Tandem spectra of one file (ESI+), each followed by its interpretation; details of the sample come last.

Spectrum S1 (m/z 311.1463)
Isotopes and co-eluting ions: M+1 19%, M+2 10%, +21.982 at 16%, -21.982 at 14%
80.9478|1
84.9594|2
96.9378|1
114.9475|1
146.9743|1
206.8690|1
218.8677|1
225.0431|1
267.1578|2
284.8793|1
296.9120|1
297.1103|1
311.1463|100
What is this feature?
Tentative composition C14H24NaO6+. This scan alone may not settle the call. Retention time: 772 s. CE 32.

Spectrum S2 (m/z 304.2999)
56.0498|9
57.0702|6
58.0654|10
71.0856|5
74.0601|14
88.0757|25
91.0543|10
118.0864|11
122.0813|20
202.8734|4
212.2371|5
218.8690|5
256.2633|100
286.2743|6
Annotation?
Tentative composition C21H38N+. The spectrum may be mixed. Retention time: 773 s. CE 32.

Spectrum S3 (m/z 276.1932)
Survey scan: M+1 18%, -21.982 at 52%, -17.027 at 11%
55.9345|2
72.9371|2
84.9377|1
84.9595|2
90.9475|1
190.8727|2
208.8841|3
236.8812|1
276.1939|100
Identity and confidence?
Likely inorganic or metal-containing ion. (p = 0.80). Retention time: 774 s. CE 32.

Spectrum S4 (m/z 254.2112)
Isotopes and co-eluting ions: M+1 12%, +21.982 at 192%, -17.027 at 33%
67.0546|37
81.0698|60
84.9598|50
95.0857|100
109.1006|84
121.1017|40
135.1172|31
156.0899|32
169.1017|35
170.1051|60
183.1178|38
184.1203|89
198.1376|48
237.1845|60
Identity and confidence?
Tentative composition C15H28NO2+. Retention time: 774 s. CE 32.

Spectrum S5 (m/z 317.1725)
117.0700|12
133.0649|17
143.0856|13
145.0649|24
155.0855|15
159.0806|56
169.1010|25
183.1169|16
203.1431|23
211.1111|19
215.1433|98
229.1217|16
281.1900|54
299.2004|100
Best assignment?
Tentative composition C17H26NaO4+. This ion alone may not settle the call. (p = 0.88) The spectrum may be mixed. Retention time: 774 s. CE 32.
Peak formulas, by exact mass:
  117.0700 = C9H9+
  133.0649 = C9H9O+
  143.0856 = C11H11+
  145.0649 = C10H9O+
  155.0855 = C12H11+
  159.0806 = C11H11O+
  169.1010 = C13H13+
  183.1169 = C14H15+
  203.1431 = C14H19O+
  211.1111 = C15H15O+
  215.1433 = C15H19O+
  229.1217 = C15H17O2+ loss of C2H9NaO2

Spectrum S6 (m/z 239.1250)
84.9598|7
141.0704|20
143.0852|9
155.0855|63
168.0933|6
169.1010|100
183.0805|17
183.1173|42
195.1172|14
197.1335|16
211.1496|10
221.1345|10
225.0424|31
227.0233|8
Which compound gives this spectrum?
Tentative composition C11H20NaO4+. This scan alone may not settle the call. The spectrum may be mixed. Retention time: 774 s. CE 32.

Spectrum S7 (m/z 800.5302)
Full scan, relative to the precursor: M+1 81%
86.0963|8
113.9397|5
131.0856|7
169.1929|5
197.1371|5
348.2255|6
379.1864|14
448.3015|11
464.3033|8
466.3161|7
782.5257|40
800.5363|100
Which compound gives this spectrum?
By mass alone: 131.0856 C10H11+, 86.0963 C5H12N+. Retention time: 775 s. CE 32.

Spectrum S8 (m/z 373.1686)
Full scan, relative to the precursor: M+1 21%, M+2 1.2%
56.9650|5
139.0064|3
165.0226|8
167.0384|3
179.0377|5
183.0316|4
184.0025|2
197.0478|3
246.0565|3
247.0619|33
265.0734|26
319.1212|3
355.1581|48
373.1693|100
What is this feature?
Reads as calcium adduct ion (CaC17H32NO3Cl+). (p = 0.68). Retention time: 775 s. CE 32.

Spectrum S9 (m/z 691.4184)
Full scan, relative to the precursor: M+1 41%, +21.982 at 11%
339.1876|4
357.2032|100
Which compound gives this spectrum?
Tentative composition C40H60NaO8+. (p = 0.85). Retention time: 775 s. CE 32.
Peak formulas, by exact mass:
  357.2032 = C20H30NaO4+

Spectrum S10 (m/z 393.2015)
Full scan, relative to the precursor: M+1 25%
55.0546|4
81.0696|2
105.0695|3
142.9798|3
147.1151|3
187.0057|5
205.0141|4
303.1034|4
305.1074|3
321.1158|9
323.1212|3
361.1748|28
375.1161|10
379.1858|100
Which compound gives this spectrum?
Precursor loses CH4O to 361.1748. Candidate ion formulas, none certain: C20H29N2O6+ (score 0.16, explains 49%). Retention time: 776 s. CE 32.

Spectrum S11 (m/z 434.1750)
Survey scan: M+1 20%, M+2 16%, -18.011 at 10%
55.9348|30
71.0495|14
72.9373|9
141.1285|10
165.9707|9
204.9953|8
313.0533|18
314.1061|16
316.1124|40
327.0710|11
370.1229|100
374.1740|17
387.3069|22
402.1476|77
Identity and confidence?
By mass alone: 71.0495 C4H7O+. Retention time: 776 s. CE 32.

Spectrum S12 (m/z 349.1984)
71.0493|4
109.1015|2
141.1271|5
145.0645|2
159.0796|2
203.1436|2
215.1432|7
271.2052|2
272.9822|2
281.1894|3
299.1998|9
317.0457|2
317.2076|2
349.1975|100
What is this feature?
By mass alone: 141.1271 C9H17O+, 109.1015 C8H13+, 71.0493 C4H7O+. The spectrum may be mixed. Retention time: 777 s. CE 32.

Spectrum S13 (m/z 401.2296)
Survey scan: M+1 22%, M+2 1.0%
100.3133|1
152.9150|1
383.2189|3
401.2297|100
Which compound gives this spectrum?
C22H34NaO5+; most likely C22H34O5 as [M+Na]+. No structure assigned. This scan alone may not settle the call. (p = 0.90). Retention time: 778 s. CE 32.
Peak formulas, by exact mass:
  383.2189 = C22H32NaO4+ loss of H2O
  401.2297 = C22H34NaO5+ (precursor)

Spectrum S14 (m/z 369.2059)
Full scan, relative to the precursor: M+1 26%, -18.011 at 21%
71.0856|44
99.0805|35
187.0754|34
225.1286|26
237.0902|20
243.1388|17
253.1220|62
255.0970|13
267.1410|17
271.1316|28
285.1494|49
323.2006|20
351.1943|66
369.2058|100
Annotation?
The ion is C23H29O4+. (p = 0.99). Retention time: 778 s. CE 32.
Peak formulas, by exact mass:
  71.0856 = C5H11+
  99.0805 = C6H11O+
  187.0754 = C12H11O2+
  237.0902 = C16H13O2+
  243.1388 = C16H19O2+
  253.1220 = C17H17O2+
  285.1494 = C18H21O3+ loss of C5H8O
  323.2006 = C22H27O2+ loss of CH2O2
  369.2058 = C23H29O4+ (precursor)

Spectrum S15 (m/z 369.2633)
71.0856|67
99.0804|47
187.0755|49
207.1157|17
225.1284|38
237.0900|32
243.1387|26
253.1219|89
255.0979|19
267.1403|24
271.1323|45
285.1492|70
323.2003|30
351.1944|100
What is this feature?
Tentative composition C21H37O5+. This scan alone may not settle the call. Some main peaks are unassigned, so the spectrum may be mixed. The spectrum may be mixed. Retention time: 778 s. CE 32.

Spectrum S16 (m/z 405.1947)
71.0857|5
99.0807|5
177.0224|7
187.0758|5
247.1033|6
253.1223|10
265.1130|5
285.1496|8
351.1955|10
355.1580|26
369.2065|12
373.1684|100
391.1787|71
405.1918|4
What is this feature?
Precursor loses CH4O to 373.1684. By mass alone: 71.0857 C5H11+. The spectrum may be mixed. Retention time: 779 s. CE 32.

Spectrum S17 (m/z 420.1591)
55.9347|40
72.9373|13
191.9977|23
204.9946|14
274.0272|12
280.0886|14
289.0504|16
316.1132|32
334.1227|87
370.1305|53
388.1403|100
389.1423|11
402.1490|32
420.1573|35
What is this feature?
Reads as iron adduct ion (FeC18H35NO4Cl+). (p = 0.83). Retention time: 779 s. CE 32.

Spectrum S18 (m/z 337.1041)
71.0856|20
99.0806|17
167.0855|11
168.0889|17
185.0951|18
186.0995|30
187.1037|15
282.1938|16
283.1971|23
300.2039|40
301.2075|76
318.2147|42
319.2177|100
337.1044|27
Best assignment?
The ion is C18H18NaO5+. This ion alone may not settle the call. Some main peaks are unassigned, so the spectrum may be mixed. The spectrum may be mixed. Retention time: 780 s. CE 32.

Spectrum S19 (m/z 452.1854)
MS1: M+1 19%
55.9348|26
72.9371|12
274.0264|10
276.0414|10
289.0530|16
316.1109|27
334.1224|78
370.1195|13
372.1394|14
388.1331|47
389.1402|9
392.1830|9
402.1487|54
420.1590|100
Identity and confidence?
Reads as iron adduct ion (FeC17H37N4O4Cl+). (p = 0.75). Retention time: 780 s. CE 32.

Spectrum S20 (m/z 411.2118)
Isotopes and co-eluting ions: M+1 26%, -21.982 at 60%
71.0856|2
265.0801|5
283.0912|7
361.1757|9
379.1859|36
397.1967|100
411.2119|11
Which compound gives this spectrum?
Precursor loses CH4O to 379.1859. Retention time: 780 s. CE 32.

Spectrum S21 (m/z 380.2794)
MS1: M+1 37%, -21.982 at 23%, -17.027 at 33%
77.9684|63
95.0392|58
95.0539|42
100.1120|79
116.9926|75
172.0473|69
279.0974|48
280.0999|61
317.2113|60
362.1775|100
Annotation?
Tentative composition C22H38NO4+. This scan alone may not settle the call. Retention time: 780 s. CE 32.

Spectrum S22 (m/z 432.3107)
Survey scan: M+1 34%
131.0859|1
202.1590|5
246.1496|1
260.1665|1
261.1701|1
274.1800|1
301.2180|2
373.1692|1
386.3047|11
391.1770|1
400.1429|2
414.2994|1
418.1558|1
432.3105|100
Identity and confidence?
C26H42NO4+; most likely C26H41NO4 as [M+H]+. No structure assigned. (p = 0.83). Retention time: 780 s. CE 32.
Peak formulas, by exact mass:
  131.0859 = C10H11+
  202.1590 = C14H20N+
  246.1496 = C15H20NO2+
  274.1800 = C17H24NO2+
  386.3047 = C25H40NO2+ loss of CH2O2
  414.2994 = C26H40NO3+ loss of H2O
  432.3105 = C26H42NO4+ (precursor)

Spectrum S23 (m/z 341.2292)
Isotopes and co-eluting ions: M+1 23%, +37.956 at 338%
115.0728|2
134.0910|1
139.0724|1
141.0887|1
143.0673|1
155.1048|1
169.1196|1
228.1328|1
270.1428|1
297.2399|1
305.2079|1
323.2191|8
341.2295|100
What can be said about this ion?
Precursor loses H2O to 323.2191, CO2 to 297.2399. Candidate ion formulas, none certain: C17H34NaO5+ (score 0.12, explains 72%). Retention time: 781 s. CE 32.

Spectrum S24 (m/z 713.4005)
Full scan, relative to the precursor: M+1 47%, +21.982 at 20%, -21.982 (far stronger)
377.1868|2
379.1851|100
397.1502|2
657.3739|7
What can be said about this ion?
Unassigned. Retention time: 781 s. CE 32.

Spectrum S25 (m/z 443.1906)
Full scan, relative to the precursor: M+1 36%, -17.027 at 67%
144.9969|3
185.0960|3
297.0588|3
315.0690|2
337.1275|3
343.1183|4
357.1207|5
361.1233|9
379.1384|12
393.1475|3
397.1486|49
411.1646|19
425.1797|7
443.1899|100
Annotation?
Precursor loses H2O to 425.1797, CH4O to 411.1646, C2H6O to 397.1486. Retention time: 781 s. CE 32.

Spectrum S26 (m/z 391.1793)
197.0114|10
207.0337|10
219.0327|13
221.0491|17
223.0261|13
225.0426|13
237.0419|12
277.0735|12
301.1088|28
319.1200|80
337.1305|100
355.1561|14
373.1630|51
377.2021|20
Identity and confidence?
Likely metal adduct ion. (p = 0.68) The spectrum may be mixed. Retention time: 781 s. CE 32.

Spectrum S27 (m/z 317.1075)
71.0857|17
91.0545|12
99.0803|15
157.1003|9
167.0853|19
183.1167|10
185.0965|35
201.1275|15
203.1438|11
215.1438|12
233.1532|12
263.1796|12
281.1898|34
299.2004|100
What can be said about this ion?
By mass alone: 99.0803 C6H11O+, 91.0545 C7H7+, 71.0857 C5H11+. The spectrum may be mixed. Retention time: 781 s. CE 32.

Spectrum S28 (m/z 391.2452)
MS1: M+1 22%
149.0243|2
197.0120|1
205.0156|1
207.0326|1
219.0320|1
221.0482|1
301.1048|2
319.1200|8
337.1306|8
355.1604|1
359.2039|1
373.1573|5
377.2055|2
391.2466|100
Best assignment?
The ion is C21H36NaO5+. This scan alone may not settle the call. Retention time: 782 s. CE 32.

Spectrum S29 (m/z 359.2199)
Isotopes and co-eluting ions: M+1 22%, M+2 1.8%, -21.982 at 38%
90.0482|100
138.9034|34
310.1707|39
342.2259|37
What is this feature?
The ion is C20H32NaO4+. This ion alone may not settle the call. Some main peaks are unassigned, so the spectrum may be mixed. Retention time: 784 s. CE 32.

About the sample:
Species: Homo sapiens
MS platform: Thermo Q Exactive HF-X Orbitrap
Material: seminal plasma
Clinical group: normal semen quality
Birth outcome: Live birth
This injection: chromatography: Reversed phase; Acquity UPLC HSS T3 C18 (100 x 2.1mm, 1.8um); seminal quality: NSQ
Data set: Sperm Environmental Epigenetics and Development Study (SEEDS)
